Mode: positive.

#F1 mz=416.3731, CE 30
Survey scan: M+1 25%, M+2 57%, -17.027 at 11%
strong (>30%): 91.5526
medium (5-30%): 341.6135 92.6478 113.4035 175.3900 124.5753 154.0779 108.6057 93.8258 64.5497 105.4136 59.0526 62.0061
Best ion formula, uncertain: C24H50NO4+. This scan alone may not settle the call. Much of the strong signal is not assigned to this ion. RT = 2.3 min

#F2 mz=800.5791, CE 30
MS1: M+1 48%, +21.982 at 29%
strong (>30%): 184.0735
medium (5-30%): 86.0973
Best ion formula, uncertain: C44H83NO9P+. Likely class: Glycerophospholipids. (p = 0.88). RT = 2.3 min.
Peak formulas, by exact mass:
184.0735: C5H15NO4P+
86.0973: C5H12N+

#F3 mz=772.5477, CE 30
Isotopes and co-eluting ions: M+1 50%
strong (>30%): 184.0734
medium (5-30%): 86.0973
Best ion formula, uncertain: C42H79NO9P+. Likely class: Glycerophospholipids. (p = 0.87). RT = 2.3 min.
Peak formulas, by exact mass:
184.0734: C9H12O4+•
86.0973: C5H12N+

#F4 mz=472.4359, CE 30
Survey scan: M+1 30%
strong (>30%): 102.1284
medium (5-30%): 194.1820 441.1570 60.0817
Best ion formula, uncertain: C28H58NO4+. (p = 0.50). RT = 2.3 min.
Peak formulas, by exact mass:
102.1284: C6H16N+
60.0817: C3H10N+

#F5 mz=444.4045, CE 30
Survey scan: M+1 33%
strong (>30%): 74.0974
Best ion formula, uncertain: C26H54NO4+. (p = 0.59). RT = 2.3 min

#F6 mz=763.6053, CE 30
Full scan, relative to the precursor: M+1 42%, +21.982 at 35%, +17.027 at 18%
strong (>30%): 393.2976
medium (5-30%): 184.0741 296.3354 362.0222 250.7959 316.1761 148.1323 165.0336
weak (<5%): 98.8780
Ion formula C44H84NaO8+; adduct and structure open. Another ion of the same compound would help confirm this. RT = 2.3 min

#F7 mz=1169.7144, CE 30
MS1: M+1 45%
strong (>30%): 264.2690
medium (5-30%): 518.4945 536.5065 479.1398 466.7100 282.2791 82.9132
Best ion formula, uncertain: C57H105N2O22+. RT = 2.3 min

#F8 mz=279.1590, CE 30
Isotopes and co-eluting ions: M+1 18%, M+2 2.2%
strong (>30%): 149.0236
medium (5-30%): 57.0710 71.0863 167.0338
[M+H]+ of C16H22O4; a weak lead is MEHP, CCCCC(CC)COC(=O)c1ccccc1C(=O)O or something close to it. Likely class: Benzene and substituted derivatives. (p = 0.66). RT = 2.3 min.
Structure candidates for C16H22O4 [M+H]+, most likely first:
MEHP, CCCCC(CC)COC(=O)c1ccccc1C(=O)O: 49%
Octyl hydrogen phthalate, CCCCCCCCOC(=O)c1ccccc1C(=O)O: 4%
not listed: 47%
Peak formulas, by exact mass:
149.0236: C8H5O3+
71.0863: C5H11+
57.0710: C4H9+

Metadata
Organism or sample type: Homo sapiens
MS platform: Thermo Q Exactive Orbitrap
Clinical group: healthy control
Method: reversed-phase C18, positive mode
Material: whole blood
Extract: methanol
Run details: chromatography: Reversed phase; Phenomenex Kinetex C18 (30 x 2.1mm,1.7um); sample source: Whole blood
Dataset: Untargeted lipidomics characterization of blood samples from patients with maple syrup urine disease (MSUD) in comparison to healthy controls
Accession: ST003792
